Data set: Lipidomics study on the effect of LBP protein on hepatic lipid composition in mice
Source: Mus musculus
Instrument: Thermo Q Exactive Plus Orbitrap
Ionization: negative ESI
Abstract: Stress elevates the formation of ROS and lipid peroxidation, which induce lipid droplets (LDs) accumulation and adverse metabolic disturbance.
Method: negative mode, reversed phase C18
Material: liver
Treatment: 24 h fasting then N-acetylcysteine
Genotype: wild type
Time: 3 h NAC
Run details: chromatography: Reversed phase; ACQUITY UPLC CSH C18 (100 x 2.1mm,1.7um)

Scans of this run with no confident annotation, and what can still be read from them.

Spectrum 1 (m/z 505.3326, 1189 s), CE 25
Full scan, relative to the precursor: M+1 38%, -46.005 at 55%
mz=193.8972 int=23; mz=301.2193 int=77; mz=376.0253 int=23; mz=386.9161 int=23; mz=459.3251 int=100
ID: Best ion formula, uncertain: C33H45O4-.

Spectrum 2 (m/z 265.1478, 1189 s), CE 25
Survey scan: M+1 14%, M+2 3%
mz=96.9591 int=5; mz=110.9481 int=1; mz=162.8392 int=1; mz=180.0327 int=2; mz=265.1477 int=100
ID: Best ion formula, uncertain: C12H25O4S-.
Candidates for C12H26O4S [M-H]-, with the chance of each: Dodecyl sulfate, CCCCCCCCCCCCOS(=O)(=O)O, p=0.30; not listed, p=0.70
Peak formulas, by exact mass: 96.9591: HO4S-; 265.1477: C12H25O4S- precursor

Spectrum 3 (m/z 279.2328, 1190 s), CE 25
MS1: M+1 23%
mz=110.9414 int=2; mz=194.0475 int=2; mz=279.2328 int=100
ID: Best ion formula, uncertain: C18H31O2-. May be an in-source fragment.

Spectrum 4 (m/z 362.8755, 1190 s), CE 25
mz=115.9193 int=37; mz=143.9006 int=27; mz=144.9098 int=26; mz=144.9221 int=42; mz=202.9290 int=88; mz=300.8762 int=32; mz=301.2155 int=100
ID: Likely inorganic or metal-containing ion.

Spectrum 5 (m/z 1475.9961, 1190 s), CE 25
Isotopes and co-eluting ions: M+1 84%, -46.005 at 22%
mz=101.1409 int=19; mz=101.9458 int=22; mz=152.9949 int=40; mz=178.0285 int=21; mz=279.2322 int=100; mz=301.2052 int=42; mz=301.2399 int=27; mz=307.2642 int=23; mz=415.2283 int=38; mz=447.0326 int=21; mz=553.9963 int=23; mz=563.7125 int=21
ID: Best ion formula, uncertain: C83H145O17P2-.
Peak formulas, by exact mass: 152.9949: C3H6O5P-; 279.2322: C18H31O2-; 307.2642: C20H35O2-; 415.2283: C28H31O3-; 447.0326: C16H16O13P-

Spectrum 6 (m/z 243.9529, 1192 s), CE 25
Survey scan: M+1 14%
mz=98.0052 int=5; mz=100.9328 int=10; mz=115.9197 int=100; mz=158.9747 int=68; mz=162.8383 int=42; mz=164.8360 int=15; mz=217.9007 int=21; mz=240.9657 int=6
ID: Likely inorganic or metal-containing ion.

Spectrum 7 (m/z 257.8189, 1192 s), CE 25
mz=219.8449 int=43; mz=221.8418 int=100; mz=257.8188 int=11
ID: Likely inorganic or metal-containing ion.

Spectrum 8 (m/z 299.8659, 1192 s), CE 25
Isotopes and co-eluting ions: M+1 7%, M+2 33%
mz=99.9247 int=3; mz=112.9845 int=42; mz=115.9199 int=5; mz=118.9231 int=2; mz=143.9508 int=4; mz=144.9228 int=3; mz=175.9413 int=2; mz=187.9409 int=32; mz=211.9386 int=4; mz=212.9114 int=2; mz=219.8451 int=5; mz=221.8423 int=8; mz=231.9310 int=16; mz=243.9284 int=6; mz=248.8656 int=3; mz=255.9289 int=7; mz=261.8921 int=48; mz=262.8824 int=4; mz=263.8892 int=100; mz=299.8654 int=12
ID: Likely inorganic or metal-containing ion.

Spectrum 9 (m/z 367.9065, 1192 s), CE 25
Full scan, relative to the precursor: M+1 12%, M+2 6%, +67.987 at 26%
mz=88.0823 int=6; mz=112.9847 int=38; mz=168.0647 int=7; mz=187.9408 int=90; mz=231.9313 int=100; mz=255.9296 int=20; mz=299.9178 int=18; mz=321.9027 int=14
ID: Likely inorganic or metal-containing ion.

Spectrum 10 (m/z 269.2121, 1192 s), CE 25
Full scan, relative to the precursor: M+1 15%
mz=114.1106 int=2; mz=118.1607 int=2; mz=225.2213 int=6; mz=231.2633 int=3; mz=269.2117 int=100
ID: The ion is C16H29O3-.

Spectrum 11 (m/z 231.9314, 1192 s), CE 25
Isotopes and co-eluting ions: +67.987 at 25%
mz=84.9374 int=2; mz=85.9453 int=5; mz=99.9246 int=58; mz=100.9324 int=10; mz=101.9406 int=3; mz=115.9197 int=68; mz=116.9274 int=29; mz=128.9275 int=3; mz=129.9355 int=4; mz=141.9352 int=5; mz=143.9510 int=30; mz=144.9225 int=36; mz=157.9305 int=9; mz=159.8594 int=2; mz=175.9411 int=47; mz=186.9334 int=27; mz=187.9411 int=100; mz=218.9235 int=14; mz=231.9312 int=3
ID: Likely inorganic or metal-containing ion.

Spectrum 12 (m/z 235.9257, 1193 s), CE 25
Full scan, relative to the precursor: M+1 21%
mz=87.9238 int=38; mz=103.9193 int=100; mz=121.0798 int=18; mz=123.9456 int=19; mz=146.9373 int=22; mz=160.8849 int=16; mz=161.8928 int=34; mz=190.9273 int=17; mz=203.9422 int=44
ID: Likely inorganic or metal-containing ion.

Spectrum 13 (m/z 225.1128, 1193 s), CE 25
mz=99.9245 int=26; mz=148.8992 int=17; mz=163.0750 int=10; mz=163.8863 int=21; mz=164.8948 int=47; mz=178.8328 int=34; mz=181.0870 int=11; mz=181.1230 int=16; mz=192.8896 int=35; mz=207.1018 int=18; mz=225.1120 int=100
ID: Precursor loses H2O to 207.1018, CO2 to 181.1230. The spectrum may be mixed.

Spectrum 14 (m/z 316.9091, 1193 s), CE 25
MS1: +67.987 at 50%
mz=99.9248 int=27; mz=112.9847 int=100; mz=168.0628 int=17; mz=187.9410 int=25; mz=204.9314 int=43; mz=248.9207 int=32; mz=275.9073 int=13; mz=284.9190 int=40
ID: Likely inorganic or metal-containing ion.

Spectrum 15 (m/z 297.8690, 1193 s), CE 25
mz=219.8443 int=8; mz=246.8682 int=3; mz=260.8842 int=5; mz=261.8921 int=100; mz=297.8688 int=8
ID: Likely inorganic or metal-containing ion.

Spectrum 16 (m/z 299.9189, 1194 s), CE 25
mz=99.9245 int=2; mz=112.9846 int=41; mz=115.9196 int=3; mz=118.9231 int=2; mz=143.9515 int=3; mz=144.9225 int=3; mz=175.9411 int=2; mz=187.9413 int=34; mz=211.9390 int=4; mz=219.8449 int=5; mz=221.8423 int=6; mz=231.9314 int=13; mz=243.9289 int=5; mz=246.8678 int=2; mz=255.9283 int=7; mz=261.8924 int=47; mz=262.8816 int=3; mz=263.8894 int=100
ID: Likely inorganic or metal-containing ion. The spectrum may be mixed.

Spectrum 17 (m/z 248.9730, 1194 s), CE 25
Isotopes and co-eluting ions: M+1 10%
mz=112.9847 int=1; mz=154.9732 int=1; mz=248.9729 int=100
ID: Likely inorganic or metal-containing ion. This scan alone may not settle the call.

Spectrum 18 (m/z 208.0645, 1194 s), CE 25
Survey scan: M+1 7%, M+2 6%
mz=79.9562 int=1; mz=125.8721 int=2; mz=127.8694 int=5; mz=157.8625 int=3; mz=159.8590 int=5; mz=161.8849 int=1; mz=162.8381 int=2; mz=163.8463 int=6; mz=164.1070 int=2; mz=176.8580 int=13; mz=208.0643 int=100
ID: Likely inorganic or metal-containing ion.

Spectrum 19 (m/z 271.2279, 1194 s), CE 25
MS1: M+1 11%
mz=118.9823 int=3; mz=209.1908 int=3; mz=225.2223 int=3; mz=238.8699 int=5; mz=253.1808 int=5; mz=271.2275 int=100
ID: Best ion formula, uncertain: C16H31O3-.

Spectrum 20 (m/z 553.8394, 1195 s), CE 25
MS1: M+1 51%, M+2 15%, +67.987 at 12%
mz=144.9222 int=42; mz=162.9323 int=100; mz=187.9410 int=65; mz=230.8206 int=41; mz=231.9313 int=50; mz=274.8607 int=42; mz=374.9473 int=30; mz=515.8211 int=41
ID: Likely inorganic or metal-containing ion.

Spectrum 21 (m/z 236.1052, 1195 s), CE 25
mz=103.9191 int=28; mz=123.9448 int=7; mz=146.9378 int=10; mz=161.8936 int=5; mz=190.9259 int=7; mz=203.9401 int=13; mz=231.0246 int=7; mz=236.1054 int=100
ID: Likely inorganic or metal-containing ion. The spectrum may be mixed.

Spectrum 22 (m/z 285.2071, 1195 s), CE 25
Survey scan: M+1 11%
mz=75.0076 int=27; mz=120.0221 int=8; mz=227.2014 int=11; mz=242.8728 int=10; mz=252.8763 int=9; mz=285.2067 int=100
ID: Best ion formula, uncertain: C16H29O4-.
